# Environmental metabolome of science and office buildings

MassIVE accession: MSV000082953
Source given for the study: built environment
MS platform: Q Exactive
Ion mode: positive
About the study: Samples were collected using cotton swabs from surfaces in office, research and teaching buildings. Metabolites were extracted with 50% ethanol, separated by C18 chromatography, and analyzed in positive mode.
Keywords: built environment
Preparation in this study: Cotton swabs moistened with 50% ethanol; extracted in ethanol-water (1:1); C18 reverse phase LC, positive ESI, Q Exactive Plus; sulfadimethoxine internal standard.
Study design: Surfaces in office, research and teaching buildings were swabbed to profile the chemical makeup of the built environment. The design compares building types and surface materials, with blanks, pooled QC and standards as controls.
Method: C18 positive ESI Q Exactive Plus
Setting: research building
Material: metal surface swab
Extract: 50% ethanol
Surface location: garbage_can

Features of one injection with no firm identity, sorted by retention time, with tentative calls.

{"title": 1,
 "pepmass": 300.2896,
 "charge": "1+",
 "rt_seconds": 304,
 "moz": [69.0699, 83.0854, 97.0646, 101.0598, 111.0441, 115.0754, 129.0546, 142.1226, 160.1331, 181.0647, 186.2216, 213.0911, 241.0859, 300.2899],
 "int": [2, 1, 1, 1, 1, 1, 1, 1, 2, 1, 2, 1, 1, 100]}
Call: Peaks explained: 186.2216 C12H28N+, 160.1331 C8H18NO2+, 101.0598 C5H9O2+, 69.0699 C5H9+. [M]+ of C18H38NO2; a weak lead is 6-[decyl(dimethyl)azaniumyl]hexanoate, CCCCCCCCCC[N+](C)(C)CCCCCC(=O)[O-] or something close to it. Class: Fatty Acyls.
Structure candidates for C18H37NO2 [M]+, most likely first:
6-[decyl(dimethyl)azaniumyl]hexanoate, CCCCCCCCCC[N+](C)(C)CCCCCC(=O)[O-], p=0.58
none of these, p=0.42

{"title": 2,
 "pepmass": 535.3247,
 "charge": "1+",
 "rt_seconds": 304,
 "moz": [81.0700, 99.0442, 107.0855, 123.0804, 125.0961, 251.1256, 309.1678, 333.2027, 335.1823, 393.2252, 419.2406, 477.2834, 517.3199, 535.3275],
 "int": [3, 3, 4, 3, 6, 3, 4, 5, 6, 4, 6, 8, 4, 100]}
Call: Fragments with one fitting formula: 125.0961 C8H13O+, 123.0804 C8H11O+, 107.0855 C8H11+.

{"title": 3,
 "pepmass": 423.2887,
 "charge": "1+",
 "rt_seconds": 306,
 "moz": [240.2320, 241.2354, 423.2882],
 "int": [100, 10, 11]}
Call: [M+H]+ of C20H42N2O5S; probably CCCCCCCCCCCC(=O)NCCC[N+](C)(C)CC(O)CS(=O)(=O)[O-] or a near isomer. Class: Fatty Acyls.
Structure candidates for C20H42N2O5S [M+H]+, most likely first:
CCCCCCCCCCCC(=O)NCCC[N+](C)(C)CC(O)CS(=O)(=O)[O-], p=0.77
none of these, p=0.23

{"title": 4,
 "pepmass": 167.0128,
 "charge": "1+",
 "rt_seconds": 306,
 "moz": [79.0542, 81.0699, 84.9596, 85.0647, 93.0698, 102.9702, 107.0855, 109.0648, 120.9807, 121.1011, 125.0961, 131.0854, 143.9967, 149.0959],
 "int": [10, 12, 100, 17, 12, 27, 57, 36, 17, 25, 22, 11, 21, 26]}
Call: Reads as inorganic or metal-containing ion. This scan alone may not settle the call.

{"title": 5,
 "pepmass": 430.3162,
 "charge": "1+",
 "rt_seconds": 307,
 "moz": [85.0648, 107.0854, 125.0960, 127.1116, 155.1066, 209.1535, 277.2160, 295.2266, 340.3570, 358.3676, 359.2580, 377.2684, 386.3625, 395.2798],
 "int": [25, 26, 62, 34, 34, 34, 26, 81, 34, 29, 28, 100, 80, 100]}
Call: Assigned ions: 395.2798 C23H39O5+, 377.2684 C23H37O4+, 295.2266 C18H31O3+. C23H44NO6+; most likely C23H40O6 as [M+NH4]+. No structure assigned.

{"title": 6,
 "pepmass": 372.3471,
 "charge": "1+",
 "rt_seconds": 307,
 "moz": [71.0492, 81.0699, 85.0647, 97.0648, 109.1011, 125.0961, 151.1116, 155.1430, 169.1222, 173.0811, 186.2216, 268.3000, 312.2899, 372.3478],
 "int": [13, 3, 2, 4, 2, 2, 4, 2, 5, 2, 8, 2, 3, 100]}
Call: Main product ions: 186.2216 C12H28N+, 169.1222 C10H17O2+, 71.0492 C4H7O+. Best ion formula, uncertain: C22H46NO3+.

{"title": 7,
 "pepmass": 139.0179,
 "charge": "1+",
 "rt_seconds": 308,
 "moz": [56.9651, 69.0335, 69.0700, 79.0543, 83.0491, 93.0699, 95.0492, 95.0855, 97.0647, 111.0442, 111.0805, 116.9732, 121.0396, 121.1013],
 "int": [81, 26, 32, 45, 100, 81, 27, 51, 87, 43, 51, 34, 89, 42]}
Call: Not annotated.

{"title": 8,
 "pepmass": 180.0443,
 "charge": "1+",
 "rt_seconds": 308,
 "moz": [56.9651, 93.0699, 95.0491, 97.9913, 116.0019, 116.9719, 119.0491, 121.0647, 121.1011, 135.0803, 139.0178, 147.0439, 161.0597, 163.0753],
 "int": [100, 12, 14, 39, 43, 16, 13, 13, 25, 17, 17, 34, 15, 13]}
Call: No confident match or formula.

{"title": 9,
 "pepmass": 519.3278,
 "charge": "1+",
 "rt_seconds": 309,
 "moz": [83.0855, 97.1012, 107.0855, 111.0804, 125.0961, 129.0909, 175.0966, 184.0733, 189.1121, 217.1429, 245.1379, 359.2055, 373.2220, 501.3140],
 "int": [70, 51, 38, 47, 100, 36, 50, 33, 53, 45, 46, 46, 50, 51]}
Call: Ranked ion formulas (unconfirmed): C28H48NaO7+ (score 0.27, explains 90%). Fragments with one fitting formula: 125.0961 C8H13O+, 97.1012 C7H13+, 83.0855 C6H11+.

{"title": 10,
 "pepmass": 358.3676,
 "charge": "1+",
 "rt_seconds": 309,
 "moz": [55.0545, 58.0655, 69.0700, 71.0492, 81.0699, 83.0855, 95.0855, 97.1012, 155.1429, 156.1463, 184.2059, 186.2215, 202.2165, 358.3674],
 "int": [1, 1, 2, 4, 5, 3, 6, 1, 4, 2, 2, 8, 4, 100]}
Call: Fragment formulas: 202.2165 C12H28NO+, 186.2215 C12H28N+, 155.1429 C10H19O+, 95.0855 C7H11+, 81.0699 C6H9+, 71.0492 C4H7O+. Best ion formula, uncertain: C22H48NO2+.

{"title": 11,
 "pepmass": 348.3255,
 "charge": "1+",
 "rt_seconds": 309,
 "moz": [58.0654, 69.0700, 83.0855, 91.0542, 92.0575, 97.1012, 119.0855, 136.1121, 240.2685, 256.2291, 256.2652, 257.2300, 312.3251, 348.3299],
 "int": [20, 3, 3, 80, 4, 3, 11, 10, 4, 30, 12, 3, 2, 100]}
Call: Fragments with one fitting formula: 119.0855 C9H11+, 91.0542 C7H7+, 58.0654 C3H8N+. Possible markers: 91.0542 (benzyl or tropylium).

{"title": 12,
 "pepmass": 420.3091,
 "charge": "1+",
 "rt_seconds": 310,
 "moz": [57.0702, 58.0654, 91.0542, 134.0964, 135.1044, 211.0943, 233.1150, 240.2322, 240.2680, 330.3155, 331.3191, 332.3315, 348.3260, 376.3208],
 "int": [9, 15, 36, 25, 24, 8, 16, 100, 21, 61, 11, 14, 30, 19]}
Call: Fragments with one fitting formula: 134.0964 C9H12N+, 91.0542 C7H7+, 58.0654 C3H8N+. Possible markers: 91.0542 (benzyl or tropylium).

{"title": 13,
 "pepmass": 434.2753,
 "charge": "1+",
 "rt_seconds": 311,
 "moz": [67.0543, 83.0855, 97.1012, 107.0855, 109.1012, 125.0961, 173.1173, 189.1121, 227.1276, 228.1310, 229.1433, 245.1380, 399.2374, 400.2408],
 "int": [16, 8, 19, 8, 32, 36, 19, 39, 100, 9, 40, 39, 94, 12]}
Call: Fragments: 399.2374 C21H35O7+, 227.1276 C12H19O4+. C21H40NO8+; most likely C21H36O8 as [M+NH4]+. No structure assigned.

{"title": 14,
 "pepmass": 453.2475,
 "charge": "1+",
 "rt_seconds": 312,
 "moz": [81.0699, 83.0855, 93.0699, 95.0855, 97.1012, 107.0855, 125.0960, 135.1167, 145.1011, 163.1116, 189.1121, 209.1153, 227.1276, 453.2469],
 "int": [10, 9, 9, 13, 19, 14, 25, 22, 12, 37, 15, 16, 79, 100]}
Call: Best ion formula, uncertain: C24H37O8+. Another ion of the same compound would help confirm this.

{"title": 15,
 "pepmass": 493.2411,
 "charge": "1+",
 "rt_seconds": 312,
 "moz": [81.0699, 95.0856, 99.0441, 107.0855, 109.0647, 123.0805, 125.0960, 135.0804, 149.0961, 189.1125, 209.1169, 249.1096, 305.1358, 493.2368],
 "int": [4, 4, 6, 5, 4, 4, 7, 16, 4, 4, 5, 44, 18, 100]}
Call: Ranked ion formulas (unconfirmed): C24H38NaO9+ (score 0.18, explains 93%). Fragments with one fitting formula: 135.0804 C9H11O+, 125.0960 C8H13O+, 99.0441 C5H7O2+.

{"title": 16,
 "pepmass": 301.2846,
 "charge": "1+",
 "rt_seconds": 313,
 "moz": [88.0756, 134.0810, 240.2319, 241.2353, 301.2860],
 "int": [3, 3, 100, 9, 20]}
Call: [M+H]+ of C17H36N2O2; probably lauramidopropyl dimethylamine oxide, CCCCCCCCCCCC(=O)NCCC[N+](C)(C)[O-] or a near isomer. Class: Fatty Acyls.
Structure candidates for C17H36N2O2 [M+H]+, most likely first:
lauramidopropyl dimethylamine oxide, CCCCCCCCCCCC(=O)NCCC[N+](C)(C)[O-], p=0.76
none of these, p=0.24

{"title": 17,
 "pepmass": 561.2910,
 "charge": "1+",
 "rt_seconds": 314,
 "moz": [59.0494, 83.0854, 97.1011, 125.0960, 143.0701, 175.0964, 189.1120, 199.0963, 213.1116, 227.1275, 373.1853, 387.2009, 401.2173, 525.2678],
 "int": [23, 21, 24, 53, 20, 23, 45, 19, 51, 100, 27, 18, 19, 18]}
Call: Fragments: 227.1275 C12H19O4+, 213.1116 C11H17O4+, 125.0960 C8H13O+. Best ion formula, uncertain: C27H45O12+.

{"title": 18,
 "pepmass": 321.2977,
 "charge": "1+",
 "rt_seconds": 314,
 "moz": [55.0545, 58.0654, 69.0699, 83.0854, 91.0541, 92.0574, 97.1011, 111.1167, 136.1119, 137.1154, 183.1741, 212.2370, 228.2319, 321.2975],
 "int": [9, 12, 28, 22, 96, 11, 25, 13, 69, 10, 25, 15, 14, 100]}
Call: Fragments with one fitting formula: 97.1011 C7H13+, 91.0541 C7H7+, 69.0699 C5H9+. Possible markers: 91.0541 (benzyl or tropylium).

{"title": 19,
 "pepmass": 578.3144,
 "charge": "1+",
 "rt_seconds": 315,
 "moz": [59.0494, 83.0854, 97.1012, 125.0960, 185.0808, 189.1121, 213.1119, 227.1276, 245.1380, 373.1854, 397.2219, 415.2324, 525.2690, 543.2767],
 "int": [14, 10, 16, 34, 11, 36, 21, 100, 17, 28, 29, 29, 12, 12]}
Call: Fragments: 397.2219 C21H33O7+, 227.1276 C12H19O4+, 189.1121 C9H17O4+, 125.0960 C8H13O+. Best ion formula, uncertain: C27H48NO12+.

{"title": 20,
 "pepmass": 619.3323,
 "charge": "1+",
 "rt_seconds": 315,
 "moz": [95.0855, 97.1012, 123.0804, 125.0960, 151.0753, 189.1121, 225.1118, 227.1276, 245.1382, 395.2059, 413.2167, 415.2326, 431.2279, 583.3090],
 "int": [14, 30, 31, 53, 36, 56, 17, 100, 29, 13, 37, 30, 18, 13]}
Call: Fragments: 227.1276 C12H19O4+, 189.1121 C9H17O4+. Best ion formula, uncertain: C30H51O13+.

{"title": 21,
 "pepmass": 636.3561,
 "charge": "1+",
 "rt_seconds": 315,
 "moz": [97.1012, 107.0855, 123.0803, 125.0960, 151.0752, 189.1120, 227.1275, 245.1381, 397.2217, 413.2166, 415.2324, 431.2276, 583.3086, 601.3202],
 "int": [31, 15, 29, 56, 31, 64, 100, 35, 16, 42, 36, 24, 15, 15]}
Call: Fragment formulas: 415.2324 C21H35O8+, 413.2166 C21H33O8+, 245.1381 C12H21O5+, 227.1275 C12H19O4+, 189.1120 C9H17O4+, 125.0960 C8H13O+. Best ion formula, uncertain: C30H54NO13+.

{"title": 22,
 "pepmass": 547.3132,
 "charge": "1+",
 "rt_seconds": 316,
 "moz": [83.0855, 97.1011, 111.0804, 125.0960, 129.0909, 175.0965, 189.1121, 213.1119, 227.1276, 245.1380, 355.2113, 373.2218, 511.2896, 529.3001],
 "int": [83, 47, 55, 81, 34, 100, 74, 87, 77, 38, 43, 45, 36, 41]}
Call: Main product ions: 213.1119 C11H17O4+, 175.0965 C8H15O4+, 125.0960 C8H13O+, 83.0855 C6H11+. Best ion formula, uncertain: C27H47O11+.

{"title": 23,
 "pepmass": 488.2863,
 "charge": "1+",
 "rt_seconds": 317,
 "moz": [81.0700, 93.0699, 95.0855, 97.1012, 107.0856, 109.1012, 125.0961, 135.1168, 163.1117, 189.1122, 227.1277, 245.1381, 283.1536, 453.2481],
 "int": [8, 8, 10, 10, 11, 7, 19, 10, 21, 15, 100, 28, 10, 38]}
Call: Best ion formula, uncertain: C24H42NO9+. Another ion of the same compound would help confirm this.

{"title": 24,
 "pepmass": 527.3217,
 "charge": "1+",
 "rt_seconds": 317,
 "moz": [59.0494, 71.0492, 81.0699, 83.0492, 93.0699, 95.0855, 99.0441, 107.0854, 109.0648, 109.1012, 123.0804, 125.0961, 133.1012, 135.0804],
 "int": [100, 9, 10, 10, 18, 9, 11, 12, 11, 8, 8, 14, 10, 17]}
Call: Fragment formulas: 93.0699 C7H9+, 59.0494 C3H7O+. C28H47O9+; most likely C28H46O9 as [M+H]+. No structure assigned.

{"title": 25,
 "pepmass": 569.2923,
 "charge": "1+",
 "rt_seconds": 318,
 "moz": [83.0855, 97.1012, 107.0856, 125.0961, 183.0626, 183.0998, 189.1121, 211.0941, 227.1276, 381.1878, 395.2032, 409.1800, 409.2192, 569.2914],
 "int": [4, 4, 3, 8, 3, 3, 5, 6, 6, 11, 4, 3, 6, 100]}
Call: Fragment formulas: 381.1878 C18H30NaO7+, 227.1276 C12H19O4+, 125.0961 C8H13O+. Best ion formula, uncertain: C27H46NaO11+.

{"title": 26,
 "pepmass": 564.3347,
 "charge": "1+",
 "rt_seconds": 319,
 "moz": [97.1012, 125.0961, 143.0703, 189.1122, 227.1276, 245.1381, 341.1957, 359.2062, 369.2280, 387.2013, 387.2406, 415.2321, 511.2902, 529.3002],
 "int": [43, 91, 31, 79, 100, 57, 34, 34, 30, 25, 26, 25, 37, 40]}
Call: Fragment formulas: 245.1381 C12H21O5+, 227.1276 C12H19O4+, 189.1122 C9H17O4+, 125.0961 C8H13O+. Best ion formula, uncertain: C27H50NO11+.

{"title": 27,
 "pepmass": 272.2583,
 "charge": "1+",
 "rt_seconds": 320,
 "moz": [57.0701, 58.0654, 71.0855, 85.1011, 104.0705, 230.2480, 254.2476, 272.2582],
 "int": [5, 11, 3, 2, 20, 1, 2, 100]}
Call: Fragments: 104.0705 C4H10NO2+, 71.0855 C5H11+, 58.0654 C3H8N+, 57.0701 C4H9+. [M+H]+ of C16H33NO2; probably 2-(Dodecyldimethylammonio)acetate, CCCCCCCCCCCC[N+](C)(C)CC(=O)[O-] or a near isomer. Class: Carboxylic acids and derivatives.
Structure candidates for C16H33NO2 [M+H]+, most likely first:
2-(Dodecyldimethylammonio)acetate, CCCCCCCCCCCC[N+](C)(C)CC(=O)[O-], p=0.82
none of these, p=0.18

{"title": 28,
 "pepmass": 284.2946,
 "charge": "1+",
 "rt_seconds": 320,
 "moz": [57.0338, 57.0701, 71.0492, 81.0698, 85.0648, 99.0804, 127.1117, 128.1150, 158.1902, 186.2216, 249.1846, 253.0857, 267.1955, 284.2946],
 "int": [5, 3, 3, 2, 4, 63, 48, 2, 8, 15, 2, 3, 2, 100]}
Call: Fragments: 186.2216 C12H28N+, 158.1902 C10H24N+, 127.1117 C8H15O+, 99.0804 C6H11O+. C18H38NO+; most likely C18H38NO as [M]+. No structure assigned.
Structure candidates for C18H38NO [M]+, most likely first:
CCCCCCCCCC[N+](C)(C)CCCCC(C)=O (in silico), p=0.21
none of these, p=0.79

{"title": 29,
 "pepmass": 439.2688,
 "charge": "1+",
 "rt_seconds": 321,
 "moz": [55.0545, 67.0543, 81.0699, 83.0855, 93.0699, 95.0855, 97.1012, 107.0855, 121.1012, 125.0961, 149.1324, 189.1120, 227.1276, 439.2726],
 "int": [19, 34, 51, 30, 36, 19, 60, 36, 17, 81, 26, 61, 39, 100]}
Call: Ranked ion formulas (unconfirmed): C24H39O7+ (score 0.87, explains 100%). If C24H39O7+: assigned ions: 189.1120 C9H17O4+, 125.0961 C8H13O+, 97.1012 C7H13+.
